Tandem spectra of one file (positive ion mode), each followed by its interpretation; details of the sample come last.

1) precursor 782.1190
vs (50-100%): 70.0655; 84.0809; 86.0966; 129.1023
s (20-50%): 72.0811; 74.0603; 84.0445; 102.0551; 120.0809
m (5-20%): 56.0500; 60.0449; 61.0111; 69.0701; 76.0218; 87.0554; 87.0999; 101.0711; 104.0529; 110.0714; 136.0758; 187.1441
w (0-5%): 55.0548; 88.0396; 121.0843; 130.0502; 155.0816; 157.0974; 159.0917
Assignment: Fragments with one fitting formula: 136.0758 C8H10NO+, 129.1023 C6H13N2O+, 120.0809 C8H10N+, 110.0714 C5H8N3+, 102.0551 C4H8NO2+, 101.0711 C4H9N2O+, 87.0554 C3H7N2O+, 86.0966 C5H12N+, 84.0809 C5H10N+, 84.0445 C4H6NO+, 74.0603 C3H8NO+, 72.0811 C4H10N+, 70.0655 C4H8N+, 69.0701 C5H9+, 60.0449 C2H6NO+, 56.0500 C3H6N+. Possible markers: 120.0809 (phenylalanine immonium), 86.0966 (leucine or isoleucine immonium), 84.0809 (lysine or pipecolate immonium). Formula: undetermined. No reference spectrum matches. RT 4.0 min.

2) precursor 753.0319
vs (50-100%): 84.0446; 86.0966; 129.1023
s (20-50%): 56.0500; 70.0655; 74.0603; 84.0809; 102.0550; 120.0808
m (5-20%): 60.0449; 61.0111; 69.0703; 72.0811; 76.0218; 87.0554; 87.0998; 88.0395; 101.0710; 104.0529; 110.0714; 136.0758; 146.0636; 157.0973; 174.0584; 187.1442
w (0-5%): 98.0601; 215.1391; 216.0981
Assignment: Fragments with one fitting formula: 157.0973 C7H13N2O2+, 136.0758 C8H10NO+, 129.1023 C6H13N2O+, 120.0808 C8H10N+, 110.0714 C5H8N3+, 102.0550 C4H8NO2+, 101.0710 C4H9N2O+, 88.0395 C3H6NO2+, 87.0554 C3H7N2O+, 86.0966 C5H12N+, 84.0809 C5H10N+, 84.0446 C4H6NO+, 74.0603 C3H8NO+, 72.0811 C4H10N+, 70.0655 C4H8N+, 69.0703 C5H9+, 60.0449 C2H6NO+, 56.0500 C3H6N+. Possible markers: 120.0808 (phenylalanine immonium), 86.0966 (leucine or isoleucine immonium), 84.0809 (lysine or pipecolate immonium). Formula: undetermined. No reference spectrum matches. RT 4.0 min.

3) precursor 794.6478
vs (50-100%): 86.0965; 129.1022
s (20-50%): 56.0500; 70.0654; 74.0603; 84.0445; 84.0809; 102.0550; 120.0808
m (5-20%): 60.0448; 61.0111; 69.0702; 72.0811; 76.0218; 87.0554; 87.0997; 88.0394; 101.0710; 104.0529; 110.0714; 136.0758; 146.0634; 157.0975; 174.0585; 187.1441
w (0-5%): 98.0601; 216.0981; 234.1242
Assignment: Fragments with one fitting formula: 157.0975 C7H13N2O2+, 136.0758 C8H10NO+, 129.1022 C6H13N2O+, 120.0808 C8H10N+, 110.0714 C5H8N3+, 102.0550 C4H8NO2+, 101.0710 C4H9N2O+, 88.0394 C3H6NO2+, 87.0554 C3H7N2O+, 86.0965 C5H12N+, 84.0809 C5H10N+, 84.0445 C4H6NO+, 74.0603 C3H8NO+, 72.0811 C4H10N+, 70.0654 C4H8N+, 69.0702 C5H9+, 60.0448 C2H6NO+, 56.0500 C3H6N+. Possible markers: 120.0808 (phenylalanine immonium), 86.0965 (leucine or isoleucine immonium), 84.0809 (lysine or pipecolate immonium). Formula: undetermined. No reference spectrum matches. RT 4.1 min.

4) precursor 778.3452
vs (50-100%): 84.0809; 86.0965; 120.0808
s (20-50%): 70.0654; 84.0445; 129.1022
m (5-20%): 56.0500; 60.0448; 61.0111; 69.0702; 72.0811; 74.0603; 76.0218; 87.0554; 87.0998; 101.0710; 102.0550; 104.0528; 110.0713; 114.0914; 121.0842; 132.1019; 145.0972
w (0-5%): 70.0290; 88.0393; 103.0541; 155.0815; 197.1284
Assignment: Fragments with one fitting formula: 145.0972 C6H13N2O2+, 132.1019 C6H14NO2+, 129.1022 C6H13N2O+, 120.0808 C8H10N+, 114.0914 C6H12NO+, 110.0713 C5H8N3+, 102.0550 C4H8NO2+, 101.0710 C4H9N2O+, 87.0554 C3H7N2O+, 86.0965 C5H12N+, 84.0809 C5H10N+, 84.0445 C4H6NO+, 74.0603 C3H8NO+, 72.0811 C4H10N+, 70.0654 C4H8N+, 69.0702 C5H9+, 60.0448 C2H6NO+, 56.0500 C3H6N+. Possible markers: 120.0808 (phenylalanine immonium), 86.0965 (leucine or isoleucine immonium), 84.0809 (lysine or pipecolate immonium). Formula: undetermined. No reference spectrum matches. RT 4.1 min.

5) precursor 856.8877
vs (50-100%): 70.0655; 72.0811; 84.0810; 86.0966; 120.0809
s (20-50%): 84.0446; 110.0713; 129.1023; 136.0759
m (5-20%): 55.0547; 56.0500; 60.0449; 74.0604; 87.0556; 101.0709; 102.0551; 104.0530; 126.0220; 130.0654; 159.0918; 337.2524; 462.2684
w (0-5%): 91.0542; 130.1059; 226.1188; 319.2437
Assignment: Fragments with one fitting formula: 159.0918 C10H11N2+, 136.0759 C8H10NO+, 130.0654 C9H8N+, 129.1023 C6H13N2O+, 120.0809 C8H10N+, 110.0713 C5H8N3+, 102.0551 C4H8NO2+, 101.0709 C4H9N2O+, 87.0556 C3H7N2O+, 86.0966 C5H12N+, 84.0810 C5H10N+, 84.0446 C4H6NO+, 74.0604 C3H8NO+, 72.0811 C4H10N+, 70.0655 C4H8N+, 60.0449 C2H6NO+, 56.0500 C3H6N+, 55.0547 C4H7+. Possible markers: 136.0759 (tyrosine immonium), 120.0809 (phenylalanine immonium), 110.0713 (histidine immonium). Formula: undetermined. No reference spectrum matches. RT 4.1 min.

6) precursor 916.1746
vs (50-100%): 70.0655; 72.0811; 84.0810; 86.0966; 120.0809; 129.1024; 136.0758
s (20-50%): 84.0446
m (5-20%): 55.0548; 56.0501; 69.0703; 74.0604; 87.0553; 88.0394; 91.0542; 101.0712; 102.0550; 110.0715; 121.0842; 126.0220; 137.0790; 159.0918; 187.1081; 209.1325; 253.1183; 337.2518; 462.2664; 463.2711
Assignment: Fragments with one fitting formula: 159.0918 C10H11N2+, 136.0758 C8H10NO+, 129.1024 C6H13N2O+, 120.0809 C8H10N+, 110.0715 C5H8N3+, 102.0550 C4H8NO2+, 101.0712 C4H9N2O+, 91.0542 C7H7+, 88.0394 C3H6NO2+, 87.0553 C3H7N2O+, 86.0966 C5H12N+, 84.0810 C5H10N+, 84.0446 C4H6NO+, 74.0604 C3H8NO+, 72.0811 C4H10N+, 70.0655 C4H8N+, 69.0703 C5H9+, 56.0501 C3H6N+, 55.0548 C4H7+. Possible markers: 136.0758 (tyrosine immonium), 120.0809 (phenylalanine immonium), 110.0715 (histidine immonium). Formula: undetermined. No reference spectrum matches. RT 4.2 min.

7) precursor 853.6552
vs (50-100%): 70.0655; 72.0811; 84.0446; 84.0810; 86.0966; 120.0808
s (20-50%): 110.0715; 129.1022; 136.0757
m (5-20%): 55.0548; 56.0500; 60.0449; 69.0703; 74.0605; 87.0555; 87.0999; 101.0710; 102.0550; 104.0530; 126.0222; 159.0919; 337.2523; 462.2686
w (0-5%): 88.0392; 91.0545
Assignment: Fragments with one fitting formula: 159.0919 C10H11N2+, 136.0757 C8H10NO+, 129.1022 C6H13N2O+, 120.0808 C8H10N+, 110.0715 C5H8N3+, 102.0550 C4H8NO2+, 101.0710 C4H9N2O+, 87.0555 C3H7N2O+, 86.0966 C5H12N+, 84.0810 C5H10N+, 84.0446 C4H6NO+, 74.0605 C3H8NO+, 72.0811 C4H10N+, 70.0655 C4H8N+, 69.0703 C5H9+, 60.0449 C2H6NO+, 56.0500 C3H6N+, 55.0548 C4H7+. Possible markers: 136.0757 (tyrosine immonium), 120.0808 (phenylalanine immonium), 110.0715 (histidine immonium). Formula: undetermined. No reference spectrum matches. RT 4.2 min.

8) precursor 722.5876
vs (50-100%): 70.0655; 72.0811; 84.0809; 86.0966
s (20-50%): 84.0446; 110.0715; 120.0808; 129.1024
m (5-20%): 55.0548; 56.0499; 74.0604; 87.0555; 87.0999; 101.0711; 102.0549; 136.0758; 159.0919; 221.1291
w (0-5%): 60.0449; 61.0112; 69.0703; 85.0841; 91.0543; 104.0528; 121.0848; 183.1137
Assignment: Ranked ion formulas (unconfirmed): C38H80N3O9+ (score 0.70, explains 95%). Under C38H80N3O9+: main product ions: 221.1291 C12H17N2O2+, 159.0919 C10H11N2+, 136.0758 C8H10NO+, 129.1024 C6H13N2O+, 120.0808 C8H10N+, 110.0715 C5H8N3+, 102.0549 C4H8NO2+, 101.0711 C4H9N2O+, 91.0543 C7H7+, 87.0555 C3H7N2O+, 86.0966 C5H12N+, 84.0809 C5H10N+, 84.0446 C4H6NO+, 74.0604 C3H8NO+, 72.0811 C4H10N+, 70.0655 C4H8N+, 60.0449 C2H6NO+, 56.0499 C3H6N+, 55.0548 C4H7+. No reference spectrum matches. RT 4.3 min.

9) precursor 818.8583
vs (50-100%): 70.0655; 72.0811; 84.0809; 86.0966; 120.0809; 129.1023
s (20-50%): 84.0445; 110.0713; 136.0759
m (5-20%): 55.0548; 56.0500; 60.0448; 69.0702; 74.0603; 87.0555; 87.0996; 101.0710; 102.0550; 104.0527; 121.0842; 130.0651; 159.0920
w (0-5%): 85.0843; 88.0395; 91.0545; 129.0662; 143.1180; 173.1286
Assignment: Fragments with one fitting formula: 159.0920 C10H11N2+, 136.0759 C8H10NO+, 130.0651 C9H8N+, 129.1023 C6H13N2O+, 120.0809 C8H10N+, 110.0713 C5H8N3+, 102.0550 C4H8NO2+, 101.0710 C4H9N2O+, 87.0555 C3H7N2O+, 86.0966 C5H12N+, 84.0809 C5H10N+, 84.0445 C4H6NO+, 74.0603 C3H8NO+, 72.0811 C4H10N+, 70.0655 C4H8N+, 69.0702 C5H9+, 60.0448 C2H6NO+, 56.0500 C3H6N+, 55.0548 C4H7+. Possible markers: 136.0759 (tyrosine immonium), 120.0809 (phenylalanine immonium), 110.0713 (histidine immonium). Formula: undetermined. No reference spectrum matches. RT 4.3 min.

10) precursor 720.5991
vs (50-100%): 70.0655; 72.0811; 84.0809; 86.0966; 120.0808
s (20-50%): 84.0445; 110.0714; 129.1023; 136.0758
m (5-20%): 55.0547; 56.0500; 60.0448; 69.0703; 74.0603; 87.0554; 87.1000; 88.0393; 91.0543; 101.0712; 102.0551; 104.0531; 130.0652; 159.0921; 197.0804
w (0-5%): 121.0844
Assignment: Fragments with one fitting formula: 159.0921 C10H11N2+, 136.0758 C8H10NO+, 130.0652 C9H8N+, 129.1023 C6H13N2O+, 120.0808 C8H10N+, 110.0714 C5H8N3+, 102.0551 C4H8NO2+, 101.0712 C4H9N2O+, 91.0543 C7H7+, 88.0393 C3H6NO2+, 87.0554 C3H7N2O+, 86.0966 C5H12N+, 84.0809 C5H10N+, 84.0445 C4H6NO+, 74.0603 C3H8NO+, 72.0811 C4H10N+, 70.0655 C4H8N+, 69.0703 C5H9+, 60.0448 C2H6NO+, 56.0500 C3H6N+, 55.0547 C4H7+. Possible markers: 136.0758 (tyrosine immonium), 120.0808 (phenylalanine immonium), 110.0714 (histidine immonium). Formula: undetermined. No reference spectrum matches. RT 4.3 min.

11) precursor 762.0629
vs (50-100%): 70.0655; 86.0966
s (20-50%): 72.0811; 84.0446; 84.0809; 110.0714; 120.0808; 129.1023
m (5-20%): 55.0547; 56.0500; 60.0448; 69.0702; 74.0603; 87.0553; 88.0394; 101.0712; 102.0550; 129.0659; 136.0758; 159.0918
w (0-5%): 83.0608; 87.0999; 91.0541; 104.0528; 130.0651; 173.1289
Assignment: Fragments with one fitting formula: 159.0918 C10H11N2+, 136.0758 C8H10NO+, 129.1023 C6H13N2O+, 129.0659 C5H9N2O2+, 120.0808 C8H10N+, 110.0714 C5H8N3+, 102.0550 C4H8NO2+, 101.0712 C4H9N2O+, 88.0394 C3H6NO2+, 87.0553 C3H7N2O+, 86.0966 C5H12N+, 84.0809 C5H10N+, 84.0446 C4H6NO+, 74.0603 C3H8NO+, 72.0811 C4H10N+, 70.0655 C4H8N+, 69.0702 C5H9+, 60.0448 C2H6NO+, 56.0500 C3H6N+, 55.0547 C4H7+. Possible markers: 136.0758 (tyrosine immonium), 120.0808 (phenylalanine immonium), 110.0714 (histidine immonium). Formula: undetermined. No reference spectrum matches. RT 4.4 min.

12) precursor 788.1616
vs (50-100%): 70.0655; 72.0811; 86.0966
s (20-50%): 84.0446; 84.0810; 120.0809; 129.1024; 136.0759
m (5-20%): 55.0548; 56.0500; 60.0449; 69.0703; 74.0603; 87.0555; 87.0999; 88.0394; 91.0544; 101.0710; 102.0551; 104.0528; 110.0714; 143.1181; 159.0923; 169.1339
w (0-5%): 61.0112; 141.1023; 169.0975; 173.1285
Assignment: Fragments with one fitting formula: 169.1339 C9H17N2O+, 159.0923 C10H11N2+, 143.1181 C7H15N2O+, 136.0759 C8H10NO+, 129.1024 C6H13N2O+, 120.0809 C8H10N+, 110.0714 C5H8N3+, 102.0551 C4H8NO2+, 101.0710 C4H9N2O+, 91.0544 C7H7+, 88.0394 C3H6NO2+, 87.0555 C3H7N2O+, 86.0966 C5H12N+, 84.0810 C5H10N+, 84.0446 C4H6NO+, 74.0603 C3H8NO+, 72.0811 C4H10N+, 70.0655 C4H8N+, 69.0703 C5H9+, 60.0449 C2H6NO+, 56.0500 C3H6N+, 55.0548 C4H7+. Possible markers: 136.0759 (tyrosine immonium), 120.0809 (phenylalanine immonium), 110.0714 (histidine immonium). Formula: undetermined. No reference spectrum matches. RT 4.6 min.

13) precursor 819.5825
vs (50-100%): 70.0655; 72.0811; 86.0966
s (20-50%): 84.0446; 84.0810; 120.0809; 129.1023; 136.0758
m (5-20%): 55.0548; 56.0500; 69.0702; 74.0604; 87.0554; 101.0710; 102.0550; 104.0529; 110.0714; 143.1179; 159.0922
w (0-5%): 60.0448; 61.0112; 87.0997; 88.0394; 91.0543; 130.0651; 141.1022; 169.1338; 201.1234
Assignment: Fragments with one fitting formula: 159.0922 C10H11N2+, 143.1179 C7H15N2O+, 136.0758 C8H10NO+, 129.1023 C6H13N2O+, 120.0809 C8H10N+, 110.0714 C5H8N3+, 102.0550 C4H8NO2+, 101.0710 C4H9N2O+, 87.0554 C3H7N2O+, 86.0966 C5H12N+, 84.0810 C5H10N+, 84.0446 C4H6NO+, 74.0604 C3H8NO+, 72.0811 C4H10N+, 70.0655 C4H8N+, 69.0702 C5H9+, 56.0500 C3H6N+, 55.0548 C4H7+. Possible markers: 136.0758 (tyrosine immonium), 120.0809 (phenylalanine immonium), 110.0714 (histidine immonium). Formula: undetermined. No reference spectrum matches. RT 4.6 min.

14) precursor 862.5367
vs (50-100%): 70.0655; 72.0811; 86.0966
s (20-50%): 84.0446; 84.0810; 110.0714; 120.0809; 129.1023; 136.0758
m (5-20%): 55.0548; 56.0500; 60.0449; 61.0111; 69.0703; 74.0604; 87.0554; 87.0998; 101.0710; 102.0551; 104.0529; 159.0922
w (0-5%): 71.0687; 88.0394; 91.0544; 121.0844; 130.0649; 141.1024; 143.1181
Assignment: Fragments with one fitting formula: 159.0922 C10H11N2+, 136.0758 C8H10NO+, 129.1023 C6H13N2O+, 120.0809 C8H10N+, 110.0714 C5H8N3+, 102.0551 C4H8NO2+, 101.0710 C4H9N2O+, 87.0554 C3H7N2O+, 86.0966 C5H12N+, 84.0810 C5H10N+, 84.0446 C4H6NO+, 74.0604 C3H8NO+, 72.0811 C4H10N+, 70.0655 C4H8N+, 69.0703 C5H9+, 60.0449 C2H6NO+, 56.0500 C3H6N+, 55.0548 C4H7+. Possible markers: 136.0758 (tyrosine immonium), 120.0809 (phenylalanine immonium), 110.0714 (histidine immonium). Formula: undetermined. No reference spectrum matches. RT 4.6 min.

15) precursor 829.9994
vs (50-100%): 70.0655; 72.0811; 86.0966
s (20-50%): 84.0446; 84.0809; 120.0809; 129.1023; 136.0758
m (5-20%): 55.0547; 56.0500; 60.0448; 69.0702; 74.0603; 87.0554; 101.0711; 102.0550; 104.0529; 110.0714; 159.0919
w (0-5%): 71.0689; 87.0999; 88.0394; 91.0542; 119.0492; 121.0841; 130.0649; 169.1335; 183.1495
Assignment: Fragments with one fitting formula: 159.0919 C10H11N2+, 136.0758 C8H10NO+, 129.1023 C6H13N2O+, 120.0809 C8H10N+, 110.0714 C5H8N3+, 102.0550 C4H8NO2+, 101.0711 C4H9N2O+, 87.0554 C3H7N2O+, 86.0966 C5H12N+, 84.0809 C5H10N+, 84.0446 C4H6NO+, 74.0603 C3H8NO+, 72.0811 C4H10N+, 70.0655 C4H8N+, 69.0702 C5H9+, 60.0448 C2H6NO+, 56.0500 C3H6N+, 55.0547 C4H7+. Possible markers: 136.0758 (tyrosine immonium), 120.0809 (phenylalanine immonium), 110.0714 (histidine immonium). Formula: undetermined. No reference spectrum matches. RT 4.7 min.

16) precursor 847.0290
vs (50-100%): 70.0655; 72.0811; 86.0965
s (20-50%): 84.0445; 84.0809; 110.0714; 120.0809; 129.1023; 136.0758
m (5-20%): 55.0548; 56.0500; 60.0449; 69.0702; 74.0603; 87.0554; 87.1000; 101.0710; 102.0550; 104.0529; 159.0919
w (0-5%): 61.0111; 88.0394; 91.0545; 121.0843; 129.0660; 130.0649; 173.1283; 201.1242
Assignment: Fragments with one fitting formula: 159.0919 C10H11N2+, 136.0758 C8H10NO+, 129.1023 C6H13N2O+, 120.0809 C8H10N+, 110.0714 C5H8N3+, 102.0550 C4H8NO2+, 101.0710 C4H9N2O+, 87.0554 C3H7N2O+, 86.0965 C5H12N+, 84.0809 C5H10N+, 84.0445 C4H6NO+, 74.0603 C3H8NO+, 72.0811 C4H10N+, 70.0655 C4H8N+, 69.0702 C5H9+, 60.0449 C2H6NO+, 56.0500 C3H6N+, 55.0548 C4H7+. Possible markers: 136.0758 (tyrosine immonium), 120.0809 (phenylalanine immonium), 110.0714 (histidine immonium). Formula: undetermined. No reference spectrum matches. RT 4.7 min.

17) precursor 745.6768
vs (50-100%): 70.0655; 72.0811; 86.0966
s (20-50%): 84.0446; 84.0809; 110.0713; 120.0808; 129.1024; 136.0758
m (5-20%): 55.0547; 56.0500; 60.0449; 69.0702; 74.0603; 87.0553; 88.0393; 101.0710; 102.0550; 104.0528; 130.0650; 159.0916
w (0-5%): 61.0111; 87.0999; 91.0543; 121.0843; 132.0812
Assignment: Fragments with one fitting formula: 159.0916 C10H11N2+, 136.0758 C8H10NO+, 130.0650 C9H8N+, 129.1024 C6H13N2O+, 120.0808 C8H10N+, 110.0713 C5H8N3+, 102.0550 C4H8NO2+, 101.0710 C4H9N2O+, 88.0393 C3H6NO2+, 87.0553 C3H7N2O+, 86.0966 C5H12N+, 84.0809 C5H10N+, 84.0446 C4H6NO+, 74.0603 C3H8NO+, 72.0811 C4H10N+, 70.0655 C4H8N+, 69.0702 C5H9+, 60.0449 C2H6NO+, 56.0500 C3H6N+, 55.0547 C4H7+. Possible markers: 136.0758 (tyrosine immonium), 120.0808 (phenylalanine immonium), 110.0713 (histidine immonium). Ranked ion formulas (unconfirmed): C42H89N4O6+ (score 0.15, explains 97%). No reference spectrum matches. RT 4.8 min.

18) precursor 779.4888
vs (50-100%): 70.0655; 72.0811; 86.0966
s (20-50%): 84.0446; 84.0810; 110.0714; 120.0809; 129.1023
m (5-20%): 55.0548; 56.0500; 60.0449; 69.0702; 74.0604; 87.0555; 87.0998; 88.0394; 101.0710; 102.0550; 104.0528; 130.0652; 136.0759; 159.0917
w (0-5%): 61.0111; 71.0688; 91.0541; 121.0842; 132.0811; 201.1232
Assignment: Fragments with one fitting formula: 159.0917 C10H11N2+, 136.0759 C8H10NO+, 130.0652 C9H8N+, 129.1023 C6H13N2O+, 120.0809 C8H10N+, 110.0714 C5H8N3+, 102.0550 C4H8NO2+, 101.0710 C4H9N2O+, 88.0394 C3H6NO2+, 87.0555 C3H7N2O+, 86.0966 C5H12N+, 84.0810 C5H10N+, 84.0446 C4H6NO+, 74.0604 C3H8NO+, 72.0811 C4H10N+, 70.0655 C4H8N+, 69.0702 C5H9+, 60.0449 C2H6NO+, 56.0500 C3H6N+, 55.0548 C4H7+. Possible markers: 136.0759 (tyrosine immonium), 120.0809 (phenylalanine immonium), 110.0714 (histidine immonium). Formula: undetermined. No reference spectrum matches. RT 4.8 min.

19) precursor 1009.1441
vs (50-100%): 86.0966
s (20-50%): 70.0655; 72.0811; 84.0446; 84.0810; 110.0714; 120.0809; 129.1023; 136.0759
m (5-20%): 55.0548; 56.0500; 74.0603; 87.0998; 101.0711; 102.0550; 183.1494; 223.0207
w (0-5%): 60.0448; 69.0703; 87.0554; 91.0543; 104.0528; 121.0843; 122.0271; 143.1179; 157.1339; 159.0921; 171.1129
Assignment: Fragments with one fitting formula: 136.0759 C8H10NO+, 129.1023 C6H13N2O+, 120.0809 C8H10N+, 110.0714 C5H8N3+, 102.0550 C4H8NO2+, 101.0711 C4H9N2O+, 86.0966 C5H12N+, 84.0810 C5H10N+, 84.0446 C4H6NO+, 74.0603 C3H8NO+, 72.0811 C4H10N+, 70.0655 C4H8N+, 56.0500 C3H6N+, 55.0548 C4H7+. Possible markers: 136.0759 (tyrosine immonium), 120.0809 (phenylalanine immonium), 110.0714 (histidine immonium). Formula: undetermined. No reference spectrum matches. RT 4.9 min.
